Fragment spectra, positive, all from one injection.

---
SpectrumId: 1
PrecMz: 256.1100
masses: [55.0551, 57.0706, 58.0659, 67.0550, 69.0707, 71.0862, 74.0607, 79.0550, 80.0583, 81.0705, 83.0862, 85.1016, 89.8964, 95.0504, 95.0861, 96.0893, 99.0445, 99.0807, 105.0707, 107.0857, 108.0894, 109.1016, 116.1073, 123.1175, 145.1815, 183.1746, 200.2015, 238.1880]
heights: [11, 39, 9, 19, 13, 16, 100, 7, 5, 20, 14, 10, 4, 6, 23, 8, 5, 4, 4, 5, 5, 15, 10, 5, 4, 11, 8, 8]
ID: Ion formula probably C13H19ClNO2+. This spectrum alone may not be enough to confirm it. Estimated probability 0.72. Retention 5.4 min.
Structure candidates for C13H18ClNO2 [M+H]+, most likely first: Radafaxine, CC1NC(C)(C)COC1(O)c1cccc(Cl)c1: 0.23 | hydroxybupropion, CC(NC(C)(C)CO)C(=O)c1cccc(Cl)c1: 0.04 | 2-(4-chlorophenyl)-3,5,5-trimethylmorpholin-2-ol, CC1NC(C)(C)COC1(O)c1ccc(Cl)cc1: 0.04 | none of these: 0.69
Fragment ions: 55.0551: C4H7+ | 57.0706: C4H9+ | 58.0659: C3H8N+ | 67.0550: C5H7+ | 69.0707: C5H9+ | 71.0862: C5H11+ | 74.0607: C3H8NO+ | 79.0550: C6H7+ | 81.0705: C6H9+ | 83.0862: C6H11+ | 85.1016: C6H13+ | 95.0504: C6H7O+ | 95.0861: C7H11+ | 99.0445: C5H7O2+ | 99.0807: C6H11O+ | 105.0707: C8H9+ | 107.0857: C8H11+ | 109.1016: C8H13+ | 116.1073: C6H14NO+ | 123.1175: C9H15+

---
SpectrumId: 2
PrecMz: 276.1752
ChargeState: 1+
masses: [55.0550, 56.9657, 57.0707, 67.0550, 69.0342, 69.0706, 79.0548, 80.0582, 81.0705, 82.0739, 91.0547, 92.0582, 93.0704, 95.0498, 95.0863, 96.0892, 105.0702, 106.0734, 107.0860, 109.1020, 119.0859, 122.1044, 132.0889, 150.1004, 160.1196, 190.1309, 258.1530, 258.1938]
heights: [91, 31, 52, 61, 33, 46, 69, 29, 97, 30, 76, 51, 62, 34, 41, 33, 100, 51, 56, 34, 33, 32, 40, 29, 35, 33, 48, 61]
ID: Ion formula probably C20H22N+. A better scan would help confirm this. Estimated probability 0.86. Retention 5.4 min.
Fragment ions: 55.0550: C4H7+ | 57.0707: C4H9+ | 67.0550: C5H7+ | 69.0706: C5H9+ | 79.0548: C6H7+ | 81.0705: C6H9+ | 91.0547: C7H7+ | 93.0704: C7H9+ | 95.0863: C7H11+ | 105.0702: C8H9+ | 107.0860: C8H11+ | 109.1020: C8H13+ | 119.0859: C9H11+

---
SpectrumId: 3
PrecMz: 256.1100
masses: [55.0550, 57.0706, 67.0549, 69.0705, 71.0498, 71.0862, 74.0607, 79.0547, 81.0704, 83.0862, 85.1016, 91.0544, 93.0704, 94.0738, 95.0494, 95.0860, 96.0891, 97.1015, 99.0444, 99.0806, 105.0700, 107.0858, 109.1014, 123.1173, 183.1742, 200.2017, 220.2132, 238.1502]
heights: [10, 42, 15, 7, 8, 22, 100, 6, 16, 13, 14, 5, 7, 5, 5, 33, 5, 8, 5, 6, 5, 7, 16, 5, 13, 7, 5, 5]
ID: Ion formula probably C13H19ClNO2+. This spectrum alone may not be enough to confirm it. Estimated probability 0.64. Retention 5.3 min.
Structure candidates for C13H18ClNO2 [M+H]+, most likely first: Radafaxine, CC1NC(C)(C)COC1(O)c1cccc(Cl)c1: 0.20 | hydroxybupropion, CC(NC(C)(C)CO)C(=O)c1cccc(Cl)c1: 0.03 | 2-(4-chlorophenyl)-3,5,5-trimethylmorpholin-2-ol, CC1NC(C)(C)COC1(O)c1ccc(Cl)cc1: 0.03 | none of these: 0.74
Fragment ions: 55.0550: C4H7+ | 57.0706: C4H9+ | 67.0549: C5H7+ | 69.0705: C5H9+ | 71.0498: C4H7O+ | 71.0862: C5H11+ | 74.0607: C3H8NO+ | 79.0547: C6H7+ | 81.0704: C6H9+ | 83.0862: C6H11+ | 85.1016: C6H13+ | 91.0544: C7H7+ | 93.0704: C7H9+ | 95.0494: C6H7O+ | 95.0860: C7H11+ | 97.1015: C7H13+ | 99.0444: C5H7O2+ | 99.0806: C6H11O+ | 105.0700: C8H9+ | 107.0858: C8H11+ | 109.1014: C8H13+ | 123.1173: C9H15+

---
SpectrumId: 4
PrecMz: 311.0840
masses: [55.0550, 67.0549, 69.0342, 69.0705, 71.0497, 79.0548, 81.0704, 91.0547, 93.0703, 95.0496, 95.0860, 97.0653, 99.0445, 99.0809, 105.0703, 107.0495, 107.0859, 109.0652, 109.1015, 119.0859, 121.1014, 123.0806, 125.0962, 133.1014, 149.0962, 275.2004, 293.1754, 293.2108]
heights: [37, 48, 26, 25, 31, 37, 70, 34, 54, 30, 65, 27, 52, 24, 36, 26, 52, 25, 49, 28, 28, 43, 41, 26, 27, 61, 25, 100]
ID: By mass alone: 119.0859 C9H11+, 109.1015 C8H13+, 107.0859 C8H11+, 105.0703 C8H9+, 95.0860 C7H11+, 93.0703 C7H9+, 91.0547 C7H7+, 81.0704 C6H9+, 79.0548 C6H7+, 71.0497 C4H7O+, 69.0705 C5H9+, 69.0342 C4H5O+, 67.0549 C5H7+, 55.0550 C4H7+. Often a marker: 91.0547 (benzyl or tropylium); isomers are possible. Retention 5.3 min.

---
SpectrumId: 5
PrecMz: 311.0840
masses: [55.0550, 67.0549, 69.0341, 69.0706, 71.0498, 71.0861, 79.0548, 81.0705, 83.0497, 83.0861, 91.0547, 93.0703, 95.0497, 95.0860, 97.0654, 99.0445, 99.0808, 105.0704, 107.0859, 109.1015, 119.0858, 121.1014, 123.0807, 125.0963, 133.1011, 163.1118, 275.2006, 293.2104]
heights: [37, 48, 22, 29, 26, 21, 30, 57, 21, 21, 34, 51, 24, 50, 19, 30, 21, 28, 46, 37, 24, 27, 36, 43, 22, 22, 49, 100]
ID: By mass alone: 119.0858 C9H11+, 109.1015 C8H13+, 107.0859 C8H11+, 105.0704 C8H9+, 97.0654 C6H9O+, 95.0860 C7H11+, 95.0497 C6H7O+, 93.0703 C7H9+, 91.0547 C7H7+, 83.0861 C6H11+, 83.0497 C5H7O+, 81.0705 C6H9+, 79.0548 C6H7+, 71.0861 C5H11+, 71.0498 C4H7O+, 69.0706 C5H9+, 69.0341 C4H5O+, 67.0549 C5H7+, 55.0550 C4H7+. Often a marker: 91.0547 (benzyl or tropylium); isomers are possible. Retention 5.3 min.

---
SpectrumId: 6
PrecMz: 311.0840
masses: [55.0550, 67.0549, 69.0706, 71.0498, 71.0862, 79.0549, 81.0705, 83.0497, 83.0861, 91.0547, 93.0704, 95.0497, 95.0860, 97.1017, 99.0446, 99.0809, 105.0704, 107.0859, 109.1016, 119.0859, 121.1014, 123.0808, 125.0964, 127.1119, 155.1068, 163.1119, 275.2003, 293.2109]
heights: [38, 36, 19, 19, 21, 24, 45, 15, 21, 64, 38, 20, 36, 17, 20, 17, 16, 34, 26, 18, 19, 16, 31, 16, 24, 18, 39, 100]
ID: By mass alone: 119.0859 C9H11+, 109.1016 C8H13+, 107.0859 C8H11+, 105.0704 C8H9+, 97.1017 C7H13+, 95.0860 C7H11+, 95.0497 C6H7O+, 93.0704 C7H9+, 91.0547 C7H7+, 83.0861 C6H11+, 81.0705 C6H9+, 79.0549 C6H7+, 71.0862 C5H11+, 71.0498 C4H7O+, 69.0706 C5H9+, 67.0549 C5H7+, 55.0550 C4H7+. Often a marker: 91.0547 (benzyl or tropylium); isomers are possible. Retention 5.4 min.

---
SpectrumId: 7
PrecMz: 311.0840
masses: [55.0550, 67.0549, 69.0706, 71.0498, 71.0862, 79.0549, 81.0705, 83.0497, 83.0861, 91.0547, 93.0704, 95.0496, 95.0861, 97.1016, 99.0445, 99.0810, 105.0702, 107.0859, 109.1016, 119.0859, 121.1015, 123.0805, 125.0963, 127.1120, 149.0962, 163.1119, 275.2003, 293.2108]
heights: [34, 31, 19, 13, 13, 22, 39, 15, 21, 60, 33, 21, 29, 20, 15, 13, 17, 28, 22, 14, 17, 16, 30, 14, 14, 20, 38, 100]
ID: By mass alone: 119.0859 C9H11+, 109.1016 C8H13+, 107.0859 C8H11+, 105.0702 C8H9+, 97.1016 C7H13+, 95.0861 C7H11+, 93.0704 C7H9+, 91.0547 C7H7+, 83.0861 C6H11+, 83.0497 C5H7O+, 81.0705 C6H9+, 79.0549 C6H7+, 71.0862 C5H11+, 71.0498 C4H7O+, 69.0706 C5H9+, 67.0549 C5H7+, 55.0550 C4H7+. Often a marker: 91.0547 (benzyl or tropylium); isomers are possible. Retention 5.4 min.

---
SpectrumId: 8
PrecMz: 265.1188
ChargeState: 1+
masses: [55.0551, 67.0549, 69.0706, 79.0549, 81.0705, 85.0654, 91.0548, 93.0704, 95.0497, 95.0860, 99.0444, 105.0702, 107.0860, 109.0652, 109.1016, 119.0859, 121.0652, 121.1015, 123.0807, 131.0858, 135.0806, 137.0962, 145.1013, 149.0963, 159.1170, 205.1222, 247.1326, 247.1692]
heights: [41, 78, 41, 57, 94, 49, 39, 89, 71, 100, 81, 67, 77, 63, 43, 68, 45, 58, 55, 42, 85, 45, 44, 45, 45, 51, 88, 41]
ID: Ion formula probably C13H17N2O4+. A better scan would help confirm this. Estimated probability 0.83. Retention 5.4 min.
Structure candidates for C13H16N2O4 [M+H]+, most likely first: Phenylacetylglutamine, NC(=O)CCC(NC(=O)Cc1ccccc1)C(=O)O: 0.17 | none of these: 0.83
Fragment ions: 55.0551: C4H7+ | 67.0549: C5H7+ | 69.0706: C5H9+ | 79.0549: C6H7+ | 81.0705: C6H9+ | 85.0654: C5H9O+ | 91.0548: C7H7+ | 93.0704: C7H9+ | 95.0497: C6H7O+ | 95.0860: C7H11+ | 99.0444: C5H7O2+ | 105.0702: C8H9+ | 107.0860: C8H11+ | 109.0652: C7H9O+ | 109.1016: C8H13+ | 119.0859: C9H11+ | 121.0652: C8H9O+ | 123.0807: C8H11O+ | 131.0858: C10H11+ | 135.0806: C9H11O+ | 137.0962: C9H13O+ | 145.1013: C11H13+ | 149.0963: C10H13O+ | 159.1170: C12H15+

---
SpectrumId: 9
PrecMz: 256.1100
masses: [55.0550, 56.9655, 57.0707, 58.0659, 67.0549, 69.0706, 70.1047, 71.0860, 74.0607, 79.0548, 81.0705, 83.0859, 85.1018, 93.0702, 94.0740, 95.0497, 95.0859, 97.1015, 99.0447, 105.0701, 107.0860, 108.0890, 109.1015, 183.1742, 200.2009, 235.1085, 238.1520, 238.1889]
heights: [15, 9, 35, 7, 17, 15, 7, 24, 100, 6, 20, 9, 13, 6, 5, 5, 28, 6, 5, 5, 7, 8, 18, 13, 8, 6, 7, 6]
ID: Ion formula probably C13H19ClNO2+. This spectrum alone may not be enough to confirm it. Estimated probability 0.63. Retention 5.4 min.
Structure candidates for C13H18ClNO2 [M+H]+, most likely first: Radafaxine, CC1NC(C)(C)COC1(O)c1cccc(Cl)c1: 0.20 | hydroxybupropion, CC(NC(C)(C)CO)C(=O)c1cccc(Cl)c1: 0.03 | 2-(4-chlorophenyl)-3,5,5-trimethylmorpholin-2-ol, CC1NC(C)(C)COC1(O)c1ccc(Cl)cc1: 0.03 | none of these: 0.74
Fragment ions: 55.0550: C4H7+ | 57.0707: C4H9+ | 58.0659: C3H8N+ | 67.0549: C5H7+ | 69.0706: C5H9+ | 71.0860: C5H11+ | 74.0607: C3H8NO+ | 79.0548: C6H7+ | 81.0705: C6H9+ | 83.0859: C6H11+ | 85.1018: C6H13+ | 93.0702: C7H9+ | 95.0497: C6H7O+ | 95.0859: C7H11+ | 97.1015: C7H13+ | 99.0447: C5H7O2+ | 105.0701: C8H9+ | 107.0860: C8H11+ | 109.1015: C8H13+

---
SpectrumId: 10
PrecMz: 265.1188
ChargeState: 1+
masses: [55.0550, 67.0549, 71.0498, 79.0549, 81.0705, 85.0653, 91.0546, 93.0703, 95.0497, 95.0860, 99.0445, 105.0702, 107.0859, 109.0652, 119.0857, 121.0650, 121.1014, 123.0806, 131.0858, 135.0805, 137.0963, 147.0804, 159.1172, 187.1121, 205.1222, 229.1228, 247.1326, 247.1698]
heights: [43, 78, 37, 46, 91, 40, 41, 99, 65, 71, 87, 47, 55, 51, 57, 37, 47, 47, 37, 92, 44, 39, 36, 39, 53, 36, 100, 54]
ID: Ion formula probably C13H17N2O4+. A better scan would help confirm this. Estimated probability 0.85. Retention 5.3 min.
Fragment ions: 55.0550: C4H7+ | 67.0549: C5H7+ | 71.0498: C4H7O+ | 79.0549: C6H7+ | 81.0705: C6H9+ | 85.0653: C5H9O+ | 91.0546: C7H7+ | 93.0703: C7H9+ | 95.0497: C6H7O+ | 95.0860: C7H11+ | 99.0445: C5H7O2+ | 105.0702: C8H9+ | 107.0859: C8H11+ | 109.0652: C7H9O+ | 119.0857: C9H11+ | 121.0650: C8H9O+ | 123.0806: C8H11O+ | 131.0858: C10H11+ | 135.0805: C9H11O+ | 137.0963: C9H13O+ | 147.0804: C10H11O+ | 159.1172: C12H15+

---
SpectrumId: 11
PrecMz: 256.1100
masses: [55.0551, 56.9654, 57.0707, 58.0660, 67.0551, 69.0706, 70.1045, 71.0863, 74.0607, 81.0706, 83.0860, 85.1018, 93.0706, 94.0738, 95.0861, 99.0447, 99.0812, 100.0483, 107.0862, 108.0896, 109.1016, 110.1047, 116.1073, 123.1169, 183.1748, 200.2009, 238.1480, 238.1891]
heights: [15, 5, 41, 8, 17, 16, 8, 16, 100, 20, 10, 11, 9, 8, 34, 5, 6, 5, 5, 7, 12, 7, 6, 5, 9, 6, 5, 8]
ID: Ion formula probably C13H19ClNO2+. This spectrum alone may not be enough to confirm it. Estimated probability 0.62. Retention 5.4 min.
Structure candidates for C13H18ClNO2 [M+H]+, most likely first: Radafaxine, CC1NC(C)(C)COC1(O)c1cccc(Cl)c1: 0.14 | hydroxybupropion, CC(NC(C)(C)CO)C(=O)c1cccc(Cl)c1: 0.03 | none of these: 0.83
Fragment ions: 55.0551: C4H7+ | 57.0707: C4H9+ | 58.0660: C3H8N+ | 67.0551: C5H7+ | 69.0706: C5H9+ | 71.0863: C5H11+ | 74.0607: C3H8NO+ | 81.0706: C6H9+ | 83.0860: C6H11+ | 85.1018: C6H13+ | 93.0706: C7H9+ | 95.0861: C7H11+ | 99.0447: C5H7O2+ | 99.0812: C6H11O+ | 107.0862: C8H11+ | 109.1016: C8H13+ | 116.1073: C6H14NO+ | 123.1169: C9H15+

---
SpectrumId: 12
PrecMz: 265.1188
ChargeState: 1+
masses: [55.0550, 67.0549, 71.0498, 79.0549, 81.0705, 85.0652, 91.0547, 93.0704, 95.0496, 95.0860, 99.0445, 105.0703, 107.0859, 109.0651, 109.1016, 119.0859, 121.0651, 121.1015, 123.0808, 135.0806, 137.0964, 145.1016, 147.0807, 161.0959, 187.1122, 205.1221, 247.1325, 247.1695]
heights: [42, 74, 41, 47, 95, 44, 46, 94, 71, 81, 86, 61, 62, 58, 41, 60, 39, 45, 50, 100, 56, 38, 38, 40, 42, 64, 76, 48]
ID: Ion formula probably C13H17N2O4+. A better scan would help confirm this. Estimated probability 0.83. Retention 5.3 min.
Structure candidates for C13H16N2O4 [M+H]+, most likely first: Phenylacetylglutamine, NC(=O)CCC(NC(=O)Cc1ccccc1)C(=O)O: 0.17 | none of these: 0.83
Fragment ions: 55.0550: C4H7+ | 67.0549: C5H7+ | 71.0498: C4H7O+ | 79.0549: C6H7+ | 81.0705: C6H9+ | 85.0652: C5H9O+ | 91.0547: C7H7+ | 93.0704: C7H9+ | 95.0496: C6H7O+ | 95.0860: C7H11+ | 99.0445: C5H7O2+ | 105.0703: C8H9+ | 107.0859: C8H11+ | 109.0651: C7H9O+ | 109.1016: C8H13+ | 119.0859: C9H11+ | 121.0651: C8H9O+ | 123.0808: C8H11O+ | 135.0806: C9H11O+ | 137.0964: C9H13O+ | 145.1016: C11H13+ | 147.0807: C10H11O+ | 161.0959: C11H13O+

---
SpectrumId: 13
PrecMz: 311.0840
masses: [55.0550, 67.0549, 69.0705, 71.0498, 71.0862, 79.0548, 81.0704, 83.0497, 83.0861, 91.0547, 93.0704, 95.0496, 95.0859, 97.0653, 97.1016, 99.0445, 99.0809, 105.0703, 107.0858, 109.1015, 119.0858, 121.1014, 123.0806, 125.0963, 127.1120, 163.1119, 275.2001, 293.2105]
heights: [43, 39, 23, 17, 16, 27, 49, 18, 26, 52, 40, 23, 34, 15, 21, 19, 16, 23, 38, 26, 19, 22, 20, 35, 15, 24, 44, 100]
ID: By mass alone: 119.0858 C9H11+, 109.1015 C8H13+, 107.0858 C8H11+, 105.0703 C8H9+, 97.1016 C7H13+, 95.0859 C7H11+, 93.0704 C7H9+, 91.0547 C7H7+, 83.0861 C6H11+, 83.0497 C5H7O+, 81.0704 C6H9+, 79.0548 C6H7+, 71.0862 C5H11+, 71.0498 C4H7O+, 69.0705 C5H9+, 67.0549 C5H7+, 55.0550 C4H7+. Often a marker: 91.0547 (benzyl or tropylium); isomers are possible. Retention 5.4 min.

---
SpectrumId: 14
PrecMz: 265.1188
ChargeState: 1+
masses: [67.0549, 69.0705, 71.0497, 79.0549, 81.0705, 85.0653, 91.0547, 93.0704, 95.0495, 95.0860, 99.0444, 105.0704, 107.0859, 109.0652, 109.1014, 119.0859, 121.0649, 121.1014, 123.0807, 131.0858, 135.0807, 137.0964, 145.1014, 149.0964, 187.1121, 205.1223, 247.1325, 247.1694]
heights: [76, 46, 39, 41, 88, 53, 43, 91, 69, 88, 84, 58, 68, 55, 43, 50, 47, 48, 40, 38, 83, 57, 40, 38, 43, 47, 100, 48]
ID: Ion formula probably C13H17N2O4+. A better scan would help confirm this. Estimated probability 0.83. Retention 5.4 min.
Structure candidates for C13H16N2O4 [M+H]+, most likely first: Phenylacetylglutamine, NC(=O)CCC(NC(=O)Cc1ccccc1)C(=O)O: 0.17 | none of these: 0.83
Fragment ions: 67.0549: C5H7+ | 69.0705: C5H9+ | 71.0497: C4H7O+ | 79.0549: C6H7+ | 81.0705: C6H9+ | 85.0653: C5H9O+ | 91.0547: C7H7+ | 93.0704: C7H9+ | 95.0495: C6H7O+ | 95.0860: C7H11+ | 99.0444: C5H7O2+ | 105.0704: C8H9+ | 107.0859: C8H11+ | 109.0652: C7H9O+ | 109.1014: C8H13+ | 119.0859: C9H11+ | 121.0649: C8H9O+ | 123.0807: C8H11O+ | 131.0858: C10H11+ | 135.0807: C9H11O+ | 137.0964: C9H13O+ | 145.1014: C11H13+ | 149.0964: C10H13O+

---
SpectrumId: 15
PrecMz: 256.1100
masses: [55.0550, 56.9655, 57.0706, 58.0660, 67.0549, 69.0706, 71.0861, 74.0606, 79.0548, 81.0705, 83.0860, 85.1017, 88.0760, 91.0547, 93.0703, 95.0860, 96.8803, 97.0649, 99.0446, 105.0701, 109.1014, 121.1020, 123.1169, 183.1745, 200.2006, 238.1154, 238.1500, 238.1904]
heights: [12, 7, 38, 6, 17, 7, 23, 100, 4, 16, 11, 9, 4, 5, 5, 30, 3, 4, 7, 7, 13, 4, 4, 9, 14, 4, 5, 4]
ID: Ion formula probably C13H19ClNO2+. This spectrum alone may not be enough to confirm it. Estimated probability 0.71. Retention 5.3 min.
Structure candidates for C13H18ClNO2 [M+H]+, most likely first: Radafaxine, CC1NC(C)(C)COC1(O)c1cccc(Cl)c1: 0.39 | hydroxybupropion, CC(NC(C)(C)CO)C(=O)c1cccc(Cl)c1: 0.08 | 2-(4-chlorophenyl)-3,5,5-trimethylmorpholin-2-ol, CC1NC(C)(C)COC1(O)c1ccc(Cl)cc1: 0.05 | none of these: 0.48
Fragment ions: 55.0550: C4H7+ | 57.0706: C4H9+ | 58.0660: C3H8N+ | 67.0549: C5H7+ | 69.0706: C5H9+ | 71.0861: C5H11+ | 74.0606: C3H8NO+ | 79.0548: C6H7+ | 81.0705: C6H9+ | 83.0860: C6H11+ | 85.1017: C6H13+ | 88.0760: C4H10NO+ | 91.0547: C7H7+ | 93.0703: C7H9+ | 95.0860: C7H11+ | 99.0446: C5H7O2+ | 105.0701: C8H9+ | 109.1014: C8H13+

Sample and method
Source given for the study: chemicals
Acquired on: Q Exactive Plus
Sample: time: 10080 min; setting: Bench surface; dose: 10 uM; material: carnitine
Project: Swabbing Project Massive Documents data
